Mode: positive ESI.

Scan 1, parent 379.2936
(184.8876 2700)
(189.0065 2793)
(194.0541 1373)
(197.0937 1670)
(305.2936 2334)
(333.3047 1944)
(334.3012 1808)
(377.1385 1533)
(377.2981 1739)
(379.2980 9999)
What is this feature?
Neutral losses: C2H2O3 to 305.2936. Retention 6.9 min.

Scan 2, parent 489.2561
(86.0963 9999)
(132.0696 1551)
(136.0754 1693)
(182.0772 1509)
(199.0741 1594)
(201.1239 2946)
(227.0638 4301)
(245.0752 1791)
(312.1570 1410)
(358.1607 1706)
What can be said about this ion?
Low-mass fragments fit 86.0963 C5H12N+. Possible markers: 86.0963 (leucine or isoleucine immonium). Retention 2.6 min.

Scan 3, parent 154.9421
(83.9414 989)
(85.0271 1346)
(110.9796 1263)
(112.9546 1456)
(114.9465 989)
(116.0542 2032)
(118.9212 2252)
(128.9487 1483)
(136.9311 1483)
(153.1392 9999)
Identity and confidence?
Reads as inorganic or metal-containing ion. Retention 4.3 min.

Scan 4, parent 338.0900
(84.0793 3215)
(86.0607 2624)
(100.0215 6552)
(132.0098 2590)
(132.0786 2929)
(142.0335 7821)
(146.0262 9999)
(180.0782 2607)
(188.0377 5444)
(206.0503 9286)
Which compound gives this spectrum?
Low-mass fragments fit 86.0607 C4H8NO+. Retention 2.5 min.

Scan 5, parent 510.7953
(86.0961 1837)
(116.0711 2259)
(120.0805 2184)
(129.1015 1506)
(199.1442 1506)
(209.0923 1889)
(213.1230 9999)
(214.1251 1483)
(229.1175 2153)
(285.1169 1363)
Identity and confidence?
Low-mass fragments fit 120.0805 C8H10N+, 116.0711 C5H10NO2+, 86.0961 C5H12N+. Possible markers: 120.0805 (phenylalanine immonium), 86.0961 (leucine or isoleucine immonium). Retention 2.5 min.

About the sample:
Sample origin: Parabacteroides merdae
Instrument: maXis
Preparation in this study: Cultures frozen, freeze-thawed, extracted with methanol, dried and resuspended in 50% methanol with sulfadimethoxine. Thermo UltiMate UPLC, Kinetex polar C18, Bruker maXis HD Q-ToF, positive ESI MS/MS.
Run details: method: polar C18 reverse phase, positive ESI, maXis Q-ToF; extract: methanol; medium: fecal culture medium with bile salts; time: 72 h anaerobic incubation; strain: Parabacteroides merdae CL09T00C40; material: bacterial culture
Data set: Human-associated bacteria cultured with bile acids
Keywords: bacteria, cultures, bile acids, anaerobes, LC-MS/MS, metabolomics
